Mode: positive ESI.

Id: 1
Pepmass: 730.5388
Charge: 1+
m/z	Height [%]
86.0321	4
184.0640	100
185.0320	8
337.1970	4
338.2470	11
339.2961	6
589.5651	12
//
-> Best ion formula, uncertain: C40H77NO8P+. A better scan would help confirm this. Estimated probability 0.78. RT 28.7 min.
Peaks: m/z 338.2470 C23H32NO+

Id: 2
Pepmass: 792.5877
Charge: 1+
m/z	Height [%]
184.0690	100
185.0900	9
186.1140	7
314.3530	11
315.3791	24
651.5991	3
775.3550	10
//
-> Best ion formula, uncertain: C46H83NO7P+. A better scan would help confirm this. RT 28.8 min.

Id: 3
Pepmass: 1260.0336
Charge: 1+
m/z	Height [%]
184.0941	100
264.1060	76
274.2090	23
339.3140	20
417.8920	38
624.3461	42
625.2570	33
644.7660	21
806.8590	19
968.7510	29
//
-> Best ion formula, uncertain: C78H140NaO10+. Another ion of the same compound would help confirm this. Some main peaks are unassigned, so the spectrum may be mixed. RT 28.8 min.

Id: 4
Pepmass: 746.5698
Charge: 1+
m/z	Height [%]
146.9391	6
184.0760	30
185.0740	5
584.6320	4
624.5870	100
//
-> Best ion formula, uncertain: C41H81NO8P+. A better scan would help confirm this. RT 28.8 min.

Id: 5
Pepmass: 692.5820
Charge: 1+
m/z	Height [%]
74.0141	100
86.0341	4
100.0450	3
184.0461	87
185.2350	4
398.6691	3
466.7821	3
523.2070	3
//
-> Best ion formula, uncertain: C42H78NO6+. Estimated probability 0.57. RT 28.8 min.

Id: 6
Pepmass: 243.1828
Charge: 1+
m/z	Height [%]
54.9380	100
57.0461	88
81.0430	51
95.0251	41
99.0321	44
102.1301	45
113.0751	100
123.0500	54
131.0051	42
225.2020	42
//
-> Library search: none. Formula: undetermined. RT 28.8 min.

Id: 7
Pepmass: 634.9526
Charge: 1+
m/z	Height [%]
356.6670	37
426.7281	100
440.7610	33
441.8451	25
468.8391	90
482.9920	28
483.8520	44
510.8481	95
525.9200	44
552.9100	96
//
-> Reads as inorganic or metal-containing ion. Estimated probability 0.65. RT 28.8 min.

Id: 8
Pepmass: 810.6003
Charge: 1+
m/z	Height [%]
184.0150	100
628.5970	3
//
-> Ion C46H85NO8P+, likely [M+H]+ of C46H84NO8P; structure open. Estimated probability 0.74. RT 28.8 min.
Peaks: m/z 184.0150 C7H7NO3P+

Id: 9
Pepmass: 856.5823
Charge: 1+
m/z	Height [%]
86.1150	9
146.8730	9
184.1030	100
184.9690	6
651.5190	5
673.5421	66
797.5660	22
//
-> Best ion formula, uncertain: C48H84NNaO8P+. Another ion of the same compound would help confirm this. Some main peaks are unassigned, so the spectrum may be mixed. RT 28.8 min.

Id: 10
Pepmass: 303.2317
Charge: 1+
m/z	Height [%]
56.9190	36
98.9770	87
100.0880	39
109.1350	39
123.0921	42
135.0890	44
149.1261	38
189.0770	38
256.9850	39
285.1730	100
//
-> Best ion formula, uncertain: C20H31O2+. Some main peaks are unassigned, so the spectrum may be mixed. RT 28.9 min.

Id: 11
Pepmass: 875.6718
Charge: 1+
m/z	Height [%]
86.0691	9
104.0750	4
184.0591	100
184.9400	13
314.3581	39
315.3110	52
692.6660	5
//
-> Best ion formula, uncertain: C52H93NO7P+. What was isolated is the M+1 isotope of that ion. RT 28.9 min.

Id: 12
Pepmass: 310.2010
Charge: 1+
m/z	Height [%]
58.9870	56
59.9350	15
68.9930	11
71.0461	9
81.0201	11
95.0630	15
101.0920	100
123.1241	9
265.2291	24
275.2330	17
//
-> Best ion formula, uncertain: C17H28NO4+. Some main peaks are unassigned, so the spectrum may be mixed. RT 28.9 min.

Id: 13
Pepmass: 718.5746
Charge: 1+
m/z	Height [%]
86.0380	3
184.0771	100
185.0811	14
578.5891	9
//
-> Best ion formula, uncertain: C40H81NO7P+. RT 29.0 min.

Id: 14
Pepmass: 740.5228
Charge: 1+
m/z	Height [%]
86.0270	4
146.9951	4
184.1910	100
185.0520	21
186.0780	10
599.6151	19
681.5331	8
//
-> Best ion formula, uncertain: C41H75NO8P+. Some main peaks are unassigned, so the spectrum may be mixed. RT 29.0 min.

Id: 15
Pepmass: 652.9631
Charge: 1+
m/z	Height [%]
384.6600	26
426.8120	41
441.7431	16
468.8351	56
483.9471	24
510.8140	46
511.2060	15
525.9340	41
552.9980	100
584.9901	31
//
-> Reads as inorganic or metal-containing ion. Estimated probability 0.65. RT 29.0 min.

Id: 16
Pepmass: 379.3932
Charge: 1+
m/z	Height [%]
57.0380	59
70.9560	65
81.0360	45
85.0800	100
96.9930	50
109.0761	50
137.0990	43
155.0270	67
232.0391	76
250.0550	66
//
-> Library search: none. Formula: undetermined. RT 29.0 min.

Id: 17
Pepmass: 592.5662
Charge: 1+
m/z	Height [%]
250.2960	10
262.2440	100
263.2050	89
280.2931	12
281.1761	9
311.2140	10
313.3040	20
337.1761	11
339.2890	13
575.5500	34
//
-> Best ion formula, uncertain: C38H74NO3+. Some main peaks are unassigned, so the spectrum may be mixed. RT 29.0 min.

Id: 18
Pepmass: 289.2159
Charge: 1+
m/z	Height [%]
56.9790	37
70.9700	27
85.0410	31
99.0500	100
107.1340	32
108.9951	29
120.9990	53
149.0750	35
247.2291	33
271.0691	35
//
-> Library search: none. Formula: undetermined. RT 29.0 min.

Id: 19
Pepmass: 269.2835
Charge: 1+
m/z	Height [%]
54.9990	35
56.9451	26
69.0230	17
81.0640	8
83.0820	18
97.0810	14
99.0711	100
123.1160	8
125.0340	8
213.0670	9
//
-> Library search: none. Formula: undetermined. RT 29.0 min.

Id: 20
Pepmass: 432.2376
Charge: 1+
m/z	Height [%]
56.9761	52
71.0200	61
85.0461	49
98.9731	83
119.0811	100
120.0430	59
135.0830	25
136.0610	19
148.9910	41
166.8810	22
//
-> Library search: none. Formula: undetermined. RT 29.0 min.

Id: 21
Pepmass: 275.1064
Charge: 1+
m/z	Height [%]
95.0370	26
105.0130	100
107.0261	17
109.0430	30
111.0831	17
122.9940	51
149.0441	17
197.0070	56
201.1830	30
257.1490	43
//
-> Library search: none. Formula: undetermined. RT 29.1 min.

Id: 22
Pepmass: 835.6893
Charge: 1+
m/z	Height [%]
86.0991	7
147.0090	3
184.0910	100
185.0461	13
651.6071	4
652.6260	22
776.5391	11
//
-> Best ion formula, uncertain: C46H96N2O8P+. Some main peaks are unassigned, so the spectrum may be mixed. RT 29.1 min.

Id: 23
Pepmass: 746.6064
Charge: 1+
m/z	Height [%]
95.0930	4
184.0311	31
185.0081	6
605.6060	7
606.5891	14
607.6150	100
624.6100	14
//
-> Best ion formula, uncertain: C42H85NO7P+. Estimated probability 0.68. RT 29.1 min.

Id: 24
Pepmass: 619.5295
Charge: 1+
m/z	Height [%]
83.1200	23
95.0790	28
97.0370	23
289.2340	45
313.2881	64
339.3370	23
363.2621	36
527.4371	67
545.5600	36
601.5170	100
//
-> Best ion formula, uncertain: C39H71O5+. RT 29.1 min.

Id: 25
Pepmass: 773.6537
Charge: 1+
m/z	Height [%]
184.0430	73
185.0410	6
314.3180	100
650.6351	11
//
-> A weak lead: SM 39:1;O2, C44H89N2O6P, [M+H]+. Estimated probability 0.52. RT 29.2 min.

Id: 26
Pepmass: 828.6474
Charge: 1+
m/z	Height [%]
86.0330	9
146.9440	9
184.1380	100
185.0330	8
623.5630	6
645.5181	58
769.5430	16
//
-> The ion is C47H91NO8P+. A better scan would help confirm this. RT 29.2 min.

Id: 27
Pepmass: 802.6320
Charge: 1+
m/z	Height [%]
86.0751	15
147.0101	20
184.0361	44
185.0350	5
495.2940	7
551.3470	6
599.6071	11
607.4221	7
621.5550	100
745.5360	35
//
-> Best ion formula, uncertain: C45H89NO8P+. Estimated probability 0.74. RT 29.2 min.
Peaks: m/z 621.5550 C36H78O5P+ loss of C9H11NO3; m/z 185.0350 C8H10O3P+; m/z 184.0361 C4H11NO5P+

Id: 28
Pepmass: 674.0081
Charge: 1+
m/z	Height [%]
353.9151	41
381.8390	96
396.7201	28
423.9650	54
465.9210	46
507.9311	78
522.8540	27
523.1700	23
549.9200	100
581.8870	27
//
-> Reads as inorganic or metal-containing ion. Estimated probability 0.65. RT 29.2 min.

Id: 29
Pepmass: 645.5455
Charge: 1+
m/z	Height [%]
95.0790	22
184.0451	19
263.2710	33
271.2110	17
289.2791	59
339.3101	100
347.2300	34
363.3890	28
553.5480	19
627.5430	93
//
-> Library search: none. Formula: undetermined. RT 29.2 min.

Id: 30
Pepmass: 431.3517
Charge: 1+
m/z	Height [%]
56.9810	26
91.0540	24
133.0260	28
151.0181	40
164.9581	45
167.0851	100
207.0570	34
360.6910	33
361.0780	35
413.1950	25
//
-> Best ion formula, uncertain: C28H47O3+. Some main peaks are unassigned, so the spectrum may be mixed. RT 29.2 min.

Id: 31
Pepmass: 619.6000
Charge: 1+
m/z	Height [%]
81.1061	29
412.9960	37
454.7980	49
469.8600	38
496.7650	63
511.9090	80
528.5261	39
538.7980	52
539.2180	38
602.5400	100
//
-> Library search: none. Formula: undetermined. RT 29.2 min.

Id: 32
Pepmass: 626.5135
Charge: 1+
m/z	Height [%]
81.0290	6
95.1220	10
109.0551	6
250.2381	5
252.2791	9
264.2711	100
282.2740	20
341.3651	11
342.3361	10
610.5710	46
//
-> Best ion formula, uncertain: C40H68NO4+. RT 29.2 min.

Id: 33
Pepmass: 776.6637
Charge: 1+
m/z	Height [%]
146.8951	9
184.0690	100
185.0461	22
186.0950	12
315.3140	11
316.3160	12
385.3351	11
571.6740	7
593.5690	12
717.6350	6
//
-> Best ion formula, uncertain: C43H91N3O6P+. RT 29.3 min.

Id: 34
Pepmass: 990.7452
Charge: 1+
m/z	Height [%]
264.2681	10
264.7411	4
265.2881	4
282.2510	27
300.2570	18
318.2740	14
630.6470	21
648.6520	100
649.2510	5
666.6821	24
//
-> Best ion formula, uncertain: C54H104NO14+. RT 29.3 min.

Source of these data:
Organism: Homo sapiens
MS platform: Orbitrap Eclipse
Sample: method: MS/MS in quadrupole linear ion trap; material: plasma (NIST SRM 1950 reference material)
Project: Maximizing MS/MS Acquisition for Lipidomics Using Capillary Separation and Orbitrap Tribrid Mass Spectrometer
